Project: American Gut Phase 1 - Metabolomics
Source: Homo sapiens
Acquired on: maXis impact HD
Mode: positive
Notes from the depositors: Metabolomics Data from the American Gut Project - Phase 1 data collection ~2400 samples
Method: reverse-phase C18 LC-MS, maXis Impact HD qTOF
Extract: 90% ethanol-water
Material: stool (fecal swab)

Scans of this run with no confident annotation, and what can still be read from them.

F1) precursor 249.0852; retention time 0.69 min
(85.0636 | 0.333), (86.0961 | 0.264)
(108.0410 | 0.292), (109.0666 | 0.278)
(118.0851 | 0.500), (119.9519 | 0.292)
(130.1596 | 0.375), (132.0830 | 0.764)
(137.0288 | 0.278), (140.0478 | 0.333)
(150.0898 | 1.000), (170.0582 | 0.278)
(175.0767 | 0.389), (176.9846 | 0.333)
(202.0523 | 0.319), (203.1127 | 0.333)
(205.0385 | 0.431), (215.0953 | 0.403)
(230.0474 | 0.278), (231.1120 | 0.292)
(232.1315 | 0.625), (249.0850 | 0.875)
Ion formula probably C10H14N2NaO4+. This ion alone may not settle the call. Much of the strong signal is not assigned to this ion.

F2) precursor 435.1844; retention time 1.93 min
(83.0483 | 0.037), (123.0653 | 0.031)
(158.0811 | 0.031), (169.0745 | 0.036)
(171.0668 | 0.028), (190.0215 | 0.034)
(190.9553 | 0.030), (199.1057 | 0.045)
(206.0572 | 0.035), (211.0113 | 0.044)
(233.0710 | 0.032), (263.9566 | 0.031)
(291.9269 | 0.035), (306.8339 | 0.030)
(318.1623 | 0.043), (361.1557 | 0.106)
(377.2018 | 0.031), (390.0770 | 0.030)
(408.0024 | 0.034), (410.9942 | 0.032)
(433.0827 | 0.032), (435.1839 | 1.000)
Small ions: 171.0668 C9H7N4+, 158.0811 C7H12NO3+, 123.0653 C4H11O4+.

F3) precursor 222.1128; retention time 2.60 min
(145.0678 | 0.074), (162.0912 | 1.000) "C10H12NO+ (C2H4O2 lost)"
(163.0945 | 0.120), (204.1013 | 0.044) "C12H14NO2+ (H2O lost)"
(205.0932 | 0.042), (222.1137 | 0.165) "C12H16NO3+ precursor"
Ion formula probably C12H16NO3+. This ion alone may not settle the call. (p = 0.59)
